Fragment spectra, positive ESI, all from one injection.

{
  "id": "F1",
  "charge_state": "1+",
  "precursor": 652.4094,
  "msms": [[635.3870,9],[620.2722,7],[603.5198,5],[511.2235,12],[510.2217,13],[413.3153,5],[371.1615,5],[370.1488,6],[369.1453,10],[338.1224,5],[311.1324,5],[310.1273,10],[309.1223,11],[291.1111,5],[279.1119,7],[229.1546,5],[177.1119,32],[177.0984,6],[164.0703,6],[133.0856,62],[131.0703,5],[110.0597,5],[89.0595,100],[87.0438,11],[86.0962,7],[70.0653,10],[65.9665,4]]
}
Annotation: Assigned ions: 310.1273 C15H20NO6+, 177.1119 C8H17O4+, 164.0703 C9H10NO2+, 133.0856 C6H13O3+, 89.0595 C4H9O2+, 87.0438 C4H7O2+. Likely HO-PEG14-OH, OCCOCCOCCOCCOCCOCCOCCOCCOCCOCCOCCOCCOCCOCCO (C28H58O15, [M+NH4]+). Class: Organooxygen compounds. RT 268 s.
Candidates for C28H58O15 [M+NH4]+, with the chance of each: HO-PEG14-OH, OCCOCCOCCOCCOCCOCCOCCOCCOCCOCCOCCOCCOCCOCCO, p=79%; other, p=21%

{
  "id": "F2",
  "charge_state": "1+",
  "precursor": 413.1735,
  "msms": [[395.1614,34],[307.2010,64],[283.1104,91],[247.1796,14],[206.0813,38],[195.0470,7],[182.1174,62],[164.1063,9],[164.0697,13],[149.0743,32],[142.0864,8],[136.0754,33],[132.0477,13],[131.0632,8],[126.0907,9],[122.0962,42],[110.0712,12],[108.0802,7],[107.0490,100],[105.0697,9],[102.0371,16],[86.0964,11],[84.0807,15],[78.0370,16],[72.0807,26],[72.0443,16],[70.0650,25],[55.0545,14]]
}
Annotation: Main product ions: 307.2010 C17H27N2O3+, 283.1104 C13H19N2O3S+, 107.0490 C7H7O+. Ion formula probably C19H29N2O6S+. RT 269 s.

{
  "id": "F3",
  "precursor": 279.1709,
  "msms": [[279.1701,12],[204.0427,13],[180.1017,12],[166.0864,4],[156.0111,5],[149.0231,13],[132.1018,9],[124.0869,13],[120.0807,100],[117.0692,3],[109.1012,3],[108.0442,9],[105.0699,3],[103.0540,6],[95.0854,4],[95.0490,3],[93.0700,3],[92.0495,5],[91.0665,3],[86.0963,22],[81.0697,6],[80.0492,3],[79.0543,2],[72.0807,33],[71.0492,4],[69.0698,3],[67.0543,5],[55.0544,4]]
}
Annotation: Fragments: 120.0807 C8H10N+, 86.0963 C5H12N+, 72.0807 C4H10N+. Likely formula C15H22N2O3 ([M+H]+, ion C15H23N2O3+). RT 258 s.

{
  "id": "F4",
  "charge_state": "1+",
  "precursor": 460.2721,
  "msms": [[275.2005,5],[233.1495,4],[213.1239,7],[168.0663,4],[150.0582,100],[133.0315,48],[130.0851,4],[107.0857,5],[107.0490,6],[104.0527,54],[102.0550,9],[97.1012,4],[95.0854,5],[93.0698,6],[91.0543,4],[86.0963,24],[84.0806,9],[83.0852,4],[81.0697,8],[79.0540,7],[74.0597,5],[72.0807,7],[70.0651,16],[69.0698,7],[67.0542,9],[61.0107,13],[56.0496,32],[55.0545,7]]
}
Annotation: Assigned ions: 150.0582 C5H12NO2S+, 133.0315 C5H9O2S+, 104.0527 C4H10NS+, 86.0963 C5H12N+, 70.0651 C4H8N+, 56.0496 C3H6N+. Likely formula C23H41NO6S ([M+H]+, ion C23H42NO6S+). Class: Carboxylic acids and derivatives. RT 270 s.

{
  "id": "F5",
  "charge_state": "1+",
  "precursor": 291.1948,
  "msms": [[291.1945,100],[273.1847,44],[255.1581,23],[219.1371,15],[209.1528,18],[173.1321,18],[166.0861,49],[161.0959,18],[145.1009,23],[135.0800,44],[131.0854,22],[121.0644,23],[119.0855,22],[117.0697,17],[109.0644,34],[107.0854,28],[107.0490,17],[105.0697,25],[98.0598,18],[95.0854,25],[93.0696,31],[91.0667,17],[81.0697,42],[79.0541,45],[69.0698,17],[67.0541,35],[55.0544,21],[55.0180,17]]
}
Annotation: Losses from the precursor: H2O to 273.1847. Small ions: 135.0800 C9H11O+, 81.0697 C6H9+, 79.0541 C6H7+. RT 268 s.

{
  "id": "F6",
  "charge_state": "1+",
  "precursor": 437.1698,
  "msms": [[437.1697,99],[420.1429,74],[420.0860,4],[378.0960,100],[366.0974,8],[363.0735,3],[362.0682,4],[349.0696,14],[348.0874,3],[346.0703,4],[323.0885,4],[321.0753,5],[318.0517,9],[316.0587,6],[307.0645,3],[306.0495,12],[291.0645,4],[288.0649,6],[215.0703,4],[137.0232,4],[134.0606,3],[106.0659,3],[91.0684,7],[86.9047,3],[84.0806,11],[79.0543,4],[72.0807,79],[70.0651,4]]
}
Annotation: Losses from the precursor: NH3 to 420.1429, C3H9N to 378.0960. Peaks explained: 420.1429 C24H22NO6+, 378.0960 C21H16NO6+, 366.0974 C20H16NO6+, 349.0696 C20H13O6+, 84.0806 C5H10N+, 72.0807 C4H10N+. Likely formula C24H24N2O6 ([M+H]+, ion C24H25N2O6+). RT 265 s.

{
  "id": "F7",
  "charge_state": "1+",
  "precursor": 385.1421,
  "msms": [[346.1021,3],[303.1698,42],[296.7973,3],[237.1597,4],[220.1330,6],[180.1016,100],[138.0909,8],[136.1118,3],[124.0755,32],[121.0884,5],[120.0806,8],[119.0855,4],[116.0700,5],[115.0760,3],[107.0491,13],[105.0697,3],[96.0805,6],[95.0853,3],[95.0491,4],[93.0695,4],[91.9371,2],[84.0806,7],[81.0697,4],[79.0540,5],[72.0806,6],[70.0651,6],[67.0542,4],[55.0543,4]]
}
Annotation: Tentative formulas, best first: C17H25N2O6S+ (100% of fragment height). Top candidate: [M+H]+ of C17H24N2O6S. If C17H25N2O6S+: peaks explained: 303.1698 C17H23N2O3+, 180.1016 C10H14NO2+. RT 270 s.

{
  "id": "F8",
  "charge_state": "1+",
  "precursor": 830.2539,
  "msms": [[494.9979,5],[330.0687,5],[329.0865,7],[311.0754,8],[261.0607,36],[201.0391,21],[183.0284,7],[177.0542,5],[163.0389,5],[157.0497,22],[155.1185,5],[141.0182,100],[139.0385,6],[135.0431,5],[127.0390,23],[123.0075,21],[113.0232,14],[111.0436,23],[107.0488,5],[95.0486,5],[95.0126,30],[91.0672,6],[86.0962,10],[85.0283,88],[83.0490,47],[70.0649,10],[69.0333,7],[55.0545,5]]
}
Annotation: Fragment formulas: 261.0607 C10H13O8+, 141.0182 C6H5O4+, 85.0283 C4H5O2+, 83.0490 C5H7O+. Likely formula C32H44O24 ([M+NH4]+, ion C32H48NO24+). RT 270 s.

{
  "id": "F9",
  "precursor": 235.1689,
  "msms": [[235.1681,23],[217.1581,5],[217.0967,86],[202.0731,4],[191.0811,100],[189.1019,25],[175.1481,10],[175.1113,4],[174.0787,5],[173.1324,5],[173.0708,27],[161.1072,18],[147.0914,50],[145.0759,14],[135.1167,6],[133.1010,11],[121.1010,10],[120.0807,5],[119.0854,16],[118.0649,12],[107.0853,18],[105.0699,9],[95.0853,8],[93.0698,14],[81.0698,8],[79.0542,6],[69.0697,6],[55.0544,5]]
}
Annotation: Losses from the precursor: C2H4O2 to 175.1481. Main product ions: 175.1481 C13H19+, 133.1010 C10H13+, 121.1010 C9H13+, 119.0854 C9H11+, 107.0853 C8H11+, 93.0698 C7H9+. Ion formula probably C15H23O2+. Some main peaks are unassigned, so the spectrum may be mixed. RT 262 s.

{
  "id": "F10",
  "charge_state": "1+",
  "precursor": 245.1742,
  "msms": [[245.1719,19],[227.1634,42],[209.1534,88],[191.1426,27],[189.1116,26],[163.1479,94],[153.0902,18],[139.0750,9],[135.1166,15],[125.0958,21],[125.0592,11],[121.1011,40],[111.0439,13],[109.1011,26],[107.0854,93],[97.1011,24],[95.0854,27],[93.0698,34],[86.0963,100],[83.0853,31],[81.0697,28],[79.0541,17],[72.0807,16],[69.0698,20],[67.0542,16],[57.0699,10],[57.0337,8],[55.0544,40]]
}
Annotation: Losses from the precursor: H2O to 227.1634, 2 H2O to 209.1534, 3 H2O to 191.1426, C4H8 to 189.1116. Small ions: 86.0963 C5H12N+, 83.0853 C6H11+, 55.0544 C4H7+. Commonly read as 86.0963 (leucine or isoleucine immonium), though other structures fit. RT 267 s.

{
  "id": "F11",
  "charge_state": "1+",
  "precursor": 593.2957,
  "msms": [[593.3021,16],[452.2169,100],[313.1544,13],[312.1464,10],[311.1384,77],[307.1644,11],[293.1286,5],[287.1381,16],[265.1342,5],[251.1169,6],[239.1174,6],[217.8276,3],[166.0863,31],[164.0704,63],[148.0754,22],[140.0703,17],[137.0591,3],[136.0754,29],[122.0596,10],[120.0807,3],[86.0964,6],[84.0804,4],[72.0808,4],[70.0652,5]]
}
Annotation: Fragment formulas: 452.2169 C25H30N3O5+, 311.1384 C18H19N2O3+, 164.0704 C9H10NO2+. Likely formula C32H40N4O7 ([M+H]+, ion C32H41N4O7+). Class: Tetrapyrroles and derivatives. RT 265 s.

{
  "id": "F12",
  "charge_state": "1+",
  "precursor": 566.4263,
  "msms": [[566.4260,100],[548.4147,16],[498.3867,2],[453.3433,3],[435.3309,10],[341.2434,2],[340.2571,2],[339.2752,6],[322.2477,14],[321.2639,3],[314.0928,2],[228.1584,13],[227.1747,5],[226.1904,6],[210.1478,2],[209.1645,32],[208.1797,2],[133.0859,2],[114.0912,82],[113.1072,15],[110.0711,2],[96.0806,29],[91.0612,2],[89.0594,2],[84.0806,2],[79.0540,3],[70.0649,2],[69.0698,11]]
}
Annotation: Losses from the precursor: H2O to 548.4147. Fragments: 209.1645 C12H21N2O+, 114.0912 C6H12NO+, 96.0806 C6H10N+. Tentatively O=C1CCCCCNC(=O)CCCCCNC(=O)CCCCCNC(=O)CCCCCNC(=O)CCCCCN1 (C30H55N5O5, [M+H]+). RT 263 s.
Candidates for C30H55N5O5 [M+H]+, with the chance of each: O=C1CCCCCNC(=O)CCCCCNC(=O)CCCCCNC(=O)CCCCCNC(=O)CCCCCN1, p=57%; other, p=43%

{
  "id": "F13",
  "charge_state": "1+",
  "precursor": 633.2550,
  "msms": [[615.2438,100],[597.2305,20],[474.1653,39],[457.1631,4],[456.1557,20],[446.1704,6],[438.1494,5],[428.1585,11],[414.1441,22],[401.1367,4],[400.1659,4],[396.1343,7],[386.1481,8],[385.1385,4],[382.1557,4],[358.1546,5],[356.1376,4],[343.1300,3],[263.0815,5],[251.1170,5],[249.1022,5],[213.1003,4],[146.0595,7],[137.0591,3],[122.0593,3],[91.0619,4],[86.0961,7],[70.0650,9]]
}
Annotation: Losses from the precursor: H2O to 615.2438. Fragment formulas: 615.2438 C33H35N4O8+, 474.1653 C26H24N3O6+, 414.1441 C24H20N3O4+. Likely formula C33H36N4O9 ([M+H]+, ion C33H37N4O9+). RT 266 s.

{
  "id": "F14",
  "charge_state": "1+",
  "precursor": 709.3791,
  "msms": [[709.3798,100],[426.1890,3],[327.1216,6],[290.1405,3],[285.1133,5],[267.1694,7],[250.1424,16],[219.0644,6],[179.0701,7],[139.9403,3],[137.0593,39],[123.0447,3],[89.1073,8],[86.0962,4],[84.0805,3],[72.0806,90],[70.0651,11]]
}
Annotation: Small ions: 89.1073 C4H13N2+, 72.0806 C4H10N+, 70.0651 C4H8N+. Tentative formulas, best first: C38H53N4O9+ (93% of fragment height). RT 263 s.

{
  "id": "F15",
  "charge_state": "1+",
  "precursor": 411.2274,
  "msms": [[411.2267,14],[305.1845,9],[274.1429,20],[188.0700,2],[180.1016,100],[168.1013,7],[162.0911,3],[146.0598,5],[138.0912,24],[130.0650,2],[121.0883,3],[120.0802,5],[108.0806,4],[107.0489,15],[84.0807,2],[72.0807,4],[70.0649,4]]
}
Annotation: Assigned ions: 274.1429 C16H20NO3+, 180.1016 C10H14NO2+, 138.0912 C8H12NO+, 107.0489 C7H7O+. Likely formula C24H30N2O4 ([M+H]+, ion C24H31N2O4+). RT 261 s.

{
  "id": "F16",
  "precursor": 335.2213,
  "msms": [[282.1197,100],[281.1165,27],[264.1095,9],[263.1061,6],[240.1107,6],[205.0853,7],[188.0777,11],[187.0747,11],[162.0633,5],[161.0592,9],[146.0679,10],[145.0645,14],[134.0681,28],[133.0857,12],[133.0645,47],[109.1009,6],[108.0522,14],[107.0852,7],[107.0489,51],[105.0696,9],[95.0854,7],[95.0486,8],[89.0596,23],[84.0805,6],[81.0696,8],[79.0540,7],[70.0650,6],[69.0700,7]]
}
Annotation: Ion formula C20H31O4+; adduct and structure open. This scan alone may not settle the call. Some main peaks are unassigned, so the spectrum may be mixed. RT 268 s.

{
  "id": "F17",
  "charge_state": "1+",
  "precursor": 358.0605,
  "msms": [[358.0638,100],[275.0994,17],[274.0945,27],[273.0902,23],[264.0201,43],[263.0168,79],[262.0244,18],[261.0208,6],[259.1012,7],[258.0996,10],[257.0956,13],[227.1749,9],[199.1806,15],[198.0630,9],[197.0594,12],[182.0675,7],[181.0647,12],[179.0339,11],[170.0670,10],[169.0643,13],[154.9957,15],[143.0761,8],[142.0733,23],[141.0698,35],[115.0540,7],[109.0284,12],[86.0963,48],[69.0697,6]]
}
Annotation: Reads as metal adduct ion. RT 265 s.

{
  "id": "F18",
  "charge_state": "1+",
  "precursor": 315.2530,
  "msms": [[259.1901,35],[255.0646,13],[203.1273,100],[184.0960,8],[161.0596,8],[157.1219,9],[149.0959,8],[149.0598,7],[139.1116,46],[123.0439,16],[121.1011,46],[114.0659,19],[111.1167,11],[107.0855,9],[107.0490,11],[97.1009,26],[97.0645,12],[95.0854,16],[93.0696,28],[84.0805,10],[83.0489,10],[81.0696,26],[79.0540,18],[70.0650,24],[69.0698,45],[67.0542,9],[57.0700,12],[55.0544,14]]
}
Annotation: Losses from the precursor: C4H8 to 259.1901. Small ions: 139.1116 C9H15O+, 93.0696 C7H9+, 69.0698 C5H9+. RT 260 s.

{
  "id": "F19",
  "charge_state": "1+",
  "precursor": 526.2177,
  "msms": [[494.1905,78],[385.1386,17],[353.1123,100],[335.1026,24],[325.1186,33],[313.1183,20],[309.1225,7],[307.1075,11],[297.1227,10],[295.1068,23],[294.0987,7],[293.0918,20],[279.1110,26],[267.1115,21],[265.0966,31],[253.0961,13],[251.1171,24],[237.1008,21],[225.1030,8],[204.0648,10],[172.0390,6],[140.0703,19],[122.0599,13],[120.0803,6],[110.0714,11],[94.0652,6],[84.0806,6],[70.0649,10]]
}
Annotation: Losses from the precursor: CH4O to 494.1905. Small ions: 140.0703 C7H10NO2+, 122.0599 C7H8NO+, 110.0714 C5H8N3+. Tentative formulas, best first: C27H32N3O8+ (90% of fragment height). RT 267 s.

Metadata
Organism or sample type: Mus musculus
Instrument: Q Exactive
Preparation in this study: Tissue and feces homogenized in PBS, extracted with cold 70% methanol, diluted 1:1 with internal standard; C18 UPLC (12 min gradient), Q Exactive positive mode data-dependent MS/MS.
Extract: 70% methanol
Material: feces
Dataset: BAAT knockout mouse metabolome
